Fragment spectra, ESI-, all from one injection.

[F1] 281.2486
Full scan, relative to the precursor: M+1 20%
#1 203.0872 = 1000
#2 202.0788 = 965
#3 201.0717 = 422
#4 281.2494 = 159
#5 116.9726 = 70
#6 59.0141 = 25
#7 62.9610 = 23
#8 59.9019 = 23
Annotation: Ion formula C18H33O2-; adduct and structure open. Some main peaks are unassigned, so the spectrum may be mixed. Retention time: 4.3 min. Energy setting: 40.

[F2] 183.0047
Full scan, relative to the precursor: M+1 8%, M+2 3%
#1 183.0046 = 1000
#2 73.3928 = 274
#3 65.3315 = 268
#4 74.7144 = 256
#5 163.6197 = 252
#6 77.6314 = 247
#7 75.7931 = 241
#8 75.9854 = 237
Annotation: Ion formula C6H3N2O5-; adduct and structure open. A better scan would help confirm this. Some main peaks are unassigned, so the spectrum may be mixed. Retention time: 3.7 min. Energy setting: 40.

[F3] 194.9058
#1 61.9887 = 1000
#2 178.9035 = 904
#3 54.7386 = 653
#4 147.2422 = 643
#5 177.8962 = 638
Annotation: Likely inorganic or metal-containing ion. Retention time: 4.9 min. Energy setting: 40.

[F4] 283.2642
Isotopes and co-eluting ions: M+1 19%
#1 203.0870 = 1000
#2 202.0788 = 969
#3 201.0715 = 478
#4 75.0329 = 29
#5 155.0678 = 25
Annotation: Ion formula C18H35O2-; adduct and structure open. Some main peaks are unassigned, so the spectrum may be mixed. Retention time: 4.3 min. Energy setting: 40.

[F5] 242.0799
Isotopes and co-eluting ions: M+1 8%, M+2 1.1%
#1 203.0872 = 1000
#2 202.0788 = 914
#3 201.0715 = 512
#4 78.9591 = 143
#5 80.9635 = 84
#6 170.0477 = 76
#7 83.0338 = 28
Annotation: Ion formula probably C7H17NO6P-. A better scan would help confirm this. Some main peaks are unassigned, so the spectrum may be mixed. Retention time: 4.6 min. Energy setting: 40.

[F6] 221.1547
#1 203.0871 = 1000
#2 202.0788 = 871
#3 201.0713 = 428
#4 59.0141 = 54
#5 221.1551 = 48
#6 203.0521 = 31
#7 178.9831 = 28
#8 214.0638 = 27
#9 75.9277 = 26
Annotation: Ion formula probably C14H21O2-. Some main peaks are unassigned, so the spectrum may be mixed. The spectrum may be mixed. Retention time: 4.3 min. Energy setting: 40.

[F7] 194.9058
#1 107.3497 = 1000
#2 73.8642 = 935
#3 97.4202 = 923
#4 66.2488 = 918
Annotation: Likely inorganic or metal-containing ion. A better scan would help confirm this. Retention time: 4.8 min. Energy setting: 40.

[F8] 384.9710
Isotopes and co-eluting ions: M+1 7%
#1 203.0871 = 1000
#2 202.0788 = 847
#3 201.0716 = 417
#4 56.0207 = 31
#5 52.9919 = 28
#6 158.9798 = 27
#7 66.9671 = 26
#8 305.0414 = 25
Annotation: Ranked ion formulas (unconfirmed): C16H11Cl2O5S- (76% of fragment height). Retention time: 4.2 min. Energy setting: 40.

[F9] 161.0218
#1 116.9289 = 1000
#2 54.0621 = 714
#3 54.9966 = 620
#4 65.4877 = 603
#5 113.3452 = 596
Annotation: Ion formula probably C5HN6O-. A better scan would help confirm this. Some main peaks are unassigned, so the spectrum may be mixed. The spectrum may be mixed. Retention time: 4.9 min. Energy setting: 40.

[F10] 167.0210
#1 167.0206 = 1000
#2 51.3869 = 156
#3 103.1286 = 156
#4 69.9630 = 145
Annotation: Ion formula probably C5H3N4O3-. A better scan would help confirm this. Retention time: 4.0 min. Energy setting: 20.

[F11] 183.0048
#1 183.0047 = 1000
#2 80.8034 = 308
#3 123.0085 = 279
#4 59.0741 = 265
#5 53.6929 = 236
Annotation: Ion formula C6H3N2O5-; adduct and structure open. A better scan would help confirm this. The spectrum may be mixed. Retention time: 3.9 min. Energy setting: 40.

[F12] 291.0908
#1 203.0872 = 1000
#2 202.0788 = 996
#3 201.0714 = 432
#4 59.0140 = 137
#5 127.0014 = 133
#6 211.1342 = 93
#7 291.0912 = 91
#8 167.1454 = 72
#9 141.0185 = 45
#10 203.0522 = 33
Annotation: Ranked ion formulas (unconfirmed): C14H16N2O3P- (69% of fragment height). The spectrum may be mixed. Retention time: 4.3 min. Energy setting: 40.

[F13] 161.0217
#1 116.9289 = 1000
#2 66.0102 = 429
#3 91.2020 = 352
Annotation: Ion formula probably C5HN6O-. A better scan would help confirm this. Some main peaks are unassigned, so the spectrum may be mixed. The spectrum may be mixed. Retention time: 4.8 min. Energy setting: 40.

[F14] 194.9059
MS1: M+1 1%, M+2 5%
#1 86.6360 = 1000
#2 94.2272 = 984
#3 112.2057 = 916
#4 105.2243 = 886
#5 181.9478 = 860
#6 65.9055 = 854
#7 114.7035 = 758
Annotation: Likely inorganic or metal-containing ion. A better scan would help confirm this. Retention time: 4.1 min. Energy setting: 40.

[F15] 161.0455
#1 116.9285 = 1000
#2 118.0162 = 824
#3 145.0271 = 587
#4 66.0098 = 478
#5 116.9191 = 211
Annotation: Ion formula C6H9O5-; adduct and structure open. A better scan would help confirm this. Some main peaks are unassigned, so the spectrum may be mixed. The spectrum may be mixed. Retention time: 3.6 min. Energy setting: 40.

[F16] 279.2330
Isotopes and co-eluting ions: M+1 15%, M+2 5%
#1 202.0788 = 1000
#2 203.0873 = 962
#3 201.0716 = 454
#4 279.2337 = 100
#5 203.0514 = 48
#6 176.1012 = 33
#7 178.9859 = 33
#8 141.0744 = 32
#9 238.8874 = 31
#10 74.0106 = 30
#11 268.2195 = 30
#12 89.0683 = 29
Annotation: Ion formula probably C18H31O2-. Some main peaks are unassigned, so the spectrum may be mixed. Retention time: 4.4 min. Energy setting: 40.

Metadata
Mass spectrometer: Thermo Orbitrap Exploris 120
Study design: Intestinal epithelial cell-specific TIGAR knockout mice were compared with floxed control mice to test whether accumulation of 6-phosphogluconate and lactate seen in TIGAR-knockout cells is conserved in vivo. Colon tissue from three mice per genotype was analysed by untargeted metabolomics.
Method: QC scan range m/z 150-400
Run type: pooled QC
Run details: material: Colon; chromatography: HILIC; Atlantis Premier BEH Z-HILIC Column (2.1 × 100 mm, 1.7 μm)
Data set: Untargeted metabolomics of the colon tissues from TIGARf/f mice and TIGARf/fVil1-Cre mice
